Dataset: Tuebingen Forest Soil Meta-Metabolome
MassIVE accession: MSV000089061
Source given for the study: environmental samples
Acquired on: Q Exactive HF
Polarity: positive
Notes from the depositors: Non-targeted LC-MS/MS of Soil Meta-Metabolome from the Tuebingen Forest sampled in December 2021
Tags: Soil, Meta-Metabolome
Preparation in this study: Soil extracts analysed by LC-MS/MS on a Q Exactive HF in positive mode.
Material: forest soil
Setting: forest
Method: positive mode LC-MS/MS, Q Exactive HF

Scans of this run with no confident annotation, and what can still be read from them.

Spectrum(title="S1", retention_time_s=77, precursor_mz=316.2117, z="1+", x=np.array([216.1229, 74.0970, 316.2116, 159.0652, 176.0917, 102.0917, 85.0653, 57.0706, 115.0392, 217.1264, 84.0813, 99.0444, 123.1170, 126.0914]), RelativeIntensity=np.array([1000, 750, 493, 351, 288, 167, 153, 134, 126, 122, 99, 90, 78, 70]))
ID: [M+H]+ of C16H29NO5; best candidate, uncertain: COC(=O)CCC(=O)OCCN1C(C)(C)CC(O)CC1(C)C. Confidence 0.61.
Candidates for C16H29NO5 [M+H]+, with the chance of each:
COC(=O)CCC(=O)OCCN1C(C)(C)CC(O)CC1(C)C: 0.61
C=C(CC(=O)OC)OOCCN1C(C)(C)CC(O)CC1(C)C: 0.06
COC(=O)CCC(=O)OCCN1C(C)(C)CCC(O)C1(C)C: 0.03
something else: 0.30
Annotated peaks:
316.2116: C16H30NO5+ precursor
216.1229: C10H18NO4+
176.0917: C7H14NO4+
159.0652: C7H11O4+
126.0914: C7H12NO+
123.1170: C9H15+
115.0392: C5H7O3+
102.0917: C5H12NO+
99.0444: C5H7O2+
85.0653: C5H9O+
84.0813: C5H10N+
74.0970: C4H12N+
57.0706: C4H9+

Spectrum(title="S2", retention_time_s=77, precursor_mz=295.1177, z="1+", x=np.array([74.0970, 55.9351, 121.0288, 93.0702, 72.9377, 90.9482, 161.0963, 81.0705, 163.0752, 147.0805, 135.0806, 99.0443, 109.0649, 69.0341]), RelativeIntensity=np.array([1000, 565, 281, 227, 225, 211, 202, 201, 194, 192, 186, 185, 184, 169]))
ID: Likely formula C15H18O6 ([M+H]+, ion C15H19O6+). Confidence 0.92.
Annotated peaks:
163.0752: C10H11O2+
161.0963: C11H13O+
121.0288: C7H5O2+
109.0649: C7H9O+
99.0443: C5H7O2+
93.0702: C7H9+
81.0705: C6H9+
69.0341: C4H5O+

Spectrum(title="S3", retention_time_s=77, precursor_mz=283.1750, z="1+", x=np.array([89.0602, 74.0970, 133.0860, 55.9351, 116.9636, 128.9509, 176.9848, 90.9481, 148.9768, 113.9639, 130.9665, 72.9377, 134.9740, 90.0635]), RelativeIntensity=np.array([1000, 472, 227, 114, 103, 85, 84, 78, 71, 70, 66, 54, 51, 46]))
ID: [M+H]+ of C12H26O7; best candidate, uncertain: Hexaethylene glycol, OCCOCCOCCOCCOCCOCCO. Likely class: Organooxygen compounds. Confidence 0.62.
Candidates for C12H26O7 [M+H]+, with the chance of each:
Hexaethylene glycol, OCCOCCOCCOCCOCCOCCO: 0.62
something else: 0.38
Annotated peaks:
89.0602: C4H9O2+

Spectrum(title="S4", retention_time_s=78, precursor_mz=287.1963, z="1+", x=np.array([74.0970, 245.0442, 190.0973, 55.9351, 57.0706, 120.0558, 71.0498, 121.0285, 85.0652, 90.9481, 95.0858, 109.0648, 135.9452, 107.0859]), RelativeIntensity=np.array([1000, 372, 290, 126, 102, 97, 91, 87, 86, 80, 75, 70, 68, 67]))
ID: Ion formula probably C14H27N2O4+. Confidence 0.61.
Annotated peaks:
121.0285: C7H5O2+
109.0648: C7H9O+
107.0859: C8H11+
95.0858: C7H11+
85.0652: C5H9O+
74.0970: C4H12N+
71.0498: C4H7O+
57.0706: C4H9+

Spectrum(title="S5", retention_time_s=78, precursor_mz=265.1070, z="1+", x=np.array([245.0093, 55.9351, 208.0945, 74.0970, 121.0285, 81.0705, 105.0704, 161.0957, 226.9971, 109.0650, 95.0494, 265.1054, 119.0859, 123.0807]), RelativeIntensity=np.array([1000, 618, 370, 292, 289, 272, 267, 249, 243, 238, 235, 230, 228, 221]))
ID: Fragments with one fitting formula: 119.0859 C9H11+, 109.0650 C7H9O+, 105.0704 C8H9+, 95.0494 C6H7O+, 81.0705 C6H9+, 74.0970 C4H12N+.

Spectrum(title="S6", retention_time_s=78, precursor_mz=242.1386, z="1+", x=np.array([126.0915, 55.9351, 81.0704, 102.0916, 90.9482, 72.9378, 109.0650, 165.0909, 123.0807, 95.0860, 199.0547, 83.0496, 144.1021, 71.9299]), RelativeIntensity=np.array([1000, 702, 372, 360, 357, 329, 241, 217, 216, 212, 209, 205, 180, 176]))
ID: Likely formula C12H19NO4 ([M+H]+, ion C12H20NO4+). Confidence 0.81.
Annotated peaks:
165.0909: C10H13O2+ (C2H7NO2 lost)
144.1021: C7H14NO2+ (C5H6O2 lost)
126.0915: C7H12NO+
109.0650: C7H9O+
102.0916: C5H12NO+
95.0860: C7H11+
83.0496: C5H7O+
81.0704: C6H9+

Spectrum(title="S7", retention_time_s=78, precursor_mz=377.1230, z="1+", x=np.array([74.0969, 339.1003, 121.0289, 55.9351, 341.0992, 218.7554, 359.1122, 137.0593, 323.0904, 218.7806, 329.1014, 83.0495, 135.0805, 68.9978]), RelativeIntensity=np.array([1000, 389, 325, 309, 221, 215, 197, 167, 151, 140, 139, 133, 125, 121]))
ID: Ion formula probably C19H21O8+.

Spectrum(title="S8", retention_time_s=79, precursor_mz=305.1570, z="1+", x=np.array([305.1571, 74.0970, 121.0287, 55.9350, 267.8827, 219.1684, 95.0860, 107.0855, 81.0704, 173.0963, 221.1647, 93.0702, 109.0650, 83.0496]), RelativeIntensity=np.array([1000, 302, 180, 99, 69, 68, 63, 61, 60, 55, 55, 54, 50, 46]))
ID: Fragments with one fitting formula: 109.0650 C7H9O+, 107.0855 C8H11+, 95.0860 C7H11+, 93.0702 C7H9+, 83.0496 C5H7O+, 81.0704 C6H9+, 74.0970 C4H12N+.
